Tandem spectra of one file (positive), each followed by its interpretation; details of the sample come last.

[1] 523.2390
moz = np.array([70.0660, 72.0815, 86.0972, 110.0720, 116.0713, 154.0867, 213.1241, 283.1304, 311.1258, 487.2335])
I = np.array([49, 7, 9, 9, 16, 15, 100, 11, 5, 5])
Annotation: By mass alone: 154.0867 C8H12NO2+, 116.0713 C5H10NO2+, 70.0660 C4H8N+. Often a marker: 70.0660 (proline immonium); isomers are possible. Formula candidates: C24H35N4O9+ 0.17. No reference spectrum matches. RT 7.1 min.

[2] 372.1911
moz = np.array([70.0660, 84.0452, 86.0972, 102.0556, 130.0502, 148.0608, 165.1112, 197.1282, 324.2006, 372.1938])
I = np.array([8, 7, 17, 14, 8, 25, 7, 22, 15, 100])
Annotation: By mass alone: 130.0502 C5H8NO3+, 102.0556 C4H8NO2+, 86.0972 C5H12N+. Often a marker: 86.0972 (leucine or isoleucine immonium); isomers are possible. No formula scored well. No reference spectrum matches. RT 7.1 min.

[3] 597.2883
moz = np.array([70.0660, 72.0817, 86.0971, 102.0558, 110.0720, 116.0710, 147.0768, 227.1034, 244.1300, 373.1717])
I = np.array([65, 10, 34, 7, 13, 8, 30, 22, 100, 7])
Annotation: By mass alone: 147.0768 C5H11N2O3+, 86.0971 C5H12N+, 70.0660 C4H8N+. Often a marker: 86.0971 (leucine or isoleucine immonium), 70.0660 (proline immonium); isomers are possible. No formula scored well. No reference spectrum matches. RT 7.1 min.

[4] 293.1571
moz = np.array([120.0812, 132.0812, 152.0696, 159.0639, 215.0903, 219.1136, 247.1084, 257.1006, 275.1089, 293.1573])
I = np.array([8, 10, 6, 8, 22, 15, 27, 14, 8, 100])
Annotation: By mass alone: 120.0812 C8H10N+. Often a marker: 120.0812 (phenylalanine immonium); isomers are possible. No formula scored well. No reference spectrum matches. RT 7.1 min.

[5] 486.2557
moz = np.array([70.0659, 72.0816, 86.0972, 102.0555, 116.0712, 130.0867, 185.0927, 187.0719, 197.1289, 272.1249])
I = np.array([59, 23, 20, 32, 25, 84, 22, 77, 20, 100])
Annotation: Ion formula probably C21H36N5O8+. This ion alone may not settle the call. (p = 0.69). RT 7.1 min.

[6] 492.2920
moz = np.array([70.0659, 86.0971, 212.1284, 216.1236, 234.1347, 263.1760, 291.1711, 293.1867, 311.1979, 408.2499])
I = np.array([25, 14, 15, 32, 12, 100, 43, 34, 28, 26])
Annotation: Ion C22H42N3O9+, likely [M+H]+ of C22H41N3O9; structure open. (p = 0.78). RT 7.1 min.
Candidates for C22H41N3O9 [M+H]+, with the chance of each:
  CC(C)CC(NC(=O)C(NCC(=O)C(O)C(O)C(O)CO)C(C)C)C(=O)NC(C(=O)O)C(C)C (in silico) 0.12
  none of these 0.88

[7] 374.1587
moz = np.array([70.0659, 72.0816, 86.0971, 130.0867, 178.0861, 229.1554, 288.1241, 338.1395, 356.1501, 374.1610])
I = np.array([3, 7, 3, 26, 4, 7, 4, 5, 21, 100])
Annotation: Mass differences fit H2O to 356.1501, 2 H2O to 338.1395. Ion formula probably C20H24NO6+. This scan alone may not settle the call. (p = 0.82). RT 7.1 min.
Candidates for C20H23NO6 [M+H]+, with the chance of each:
  CCCCC1OC(CC(=O)O)Cc2cc3c(c(O)c21)C(=O)C=C(NC)C3=O 0.21
  CC1(O)Cc2c(O)c3c(c(O)c2CC1(C)O)C(=O)C(N1CCCC1)=CC3=O 0.11
  CC1(O)CC2=C(CC1O)C(=O)c1c(O)cc(N3CCCCC3)c(O)c1C2=O 0.09
  none of these 0.59

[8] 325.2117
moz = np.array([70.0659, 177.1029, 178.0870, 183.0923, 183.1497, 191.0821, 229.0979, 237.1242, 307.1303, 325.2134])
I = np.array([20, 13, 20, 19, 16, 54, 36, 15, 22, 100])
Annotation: Ion formula probably C17H29N2O4+. This ion alone may not settle the call. (p = 0.87). RT 7.1 min.

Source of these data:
Source given for the study: cereal vinegar sediment (food)
Instrument: Q Exactive HF-X
Study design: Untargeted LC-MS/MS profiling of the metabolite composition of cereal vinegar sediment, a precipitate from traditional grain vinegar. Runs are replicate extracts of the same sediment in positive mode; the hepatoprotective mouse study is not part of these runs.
Extract: 80% methanol
Method: positive mode, HSS T3, Q Exactive HF-X
Material: cereal vinegar sediment
Project: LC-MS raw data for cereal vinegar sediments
